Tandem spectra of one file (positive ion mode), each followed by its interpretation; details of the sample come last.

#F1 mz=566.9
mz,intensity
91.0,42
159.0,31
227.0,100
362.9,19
Reads as inorganic or metal-containing ion. Observed at 7.7 min.

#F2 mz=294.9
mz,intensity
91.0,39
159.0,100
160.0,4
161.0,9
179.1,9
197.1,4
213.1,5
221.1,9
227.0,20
Likely salt cluster ion: C4O4F6Na3+. Observed at 7.7 min.

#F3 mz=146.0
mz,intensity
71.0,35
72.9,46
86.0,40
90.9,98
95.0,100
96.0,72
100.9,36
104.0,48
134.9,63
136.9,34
Reads as inorganic or metal-containing ion. Observed at 7.9 min.

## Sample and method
Acquired on: Maxis II HD Bruker q-TOF
This injection: run type: standard
Project: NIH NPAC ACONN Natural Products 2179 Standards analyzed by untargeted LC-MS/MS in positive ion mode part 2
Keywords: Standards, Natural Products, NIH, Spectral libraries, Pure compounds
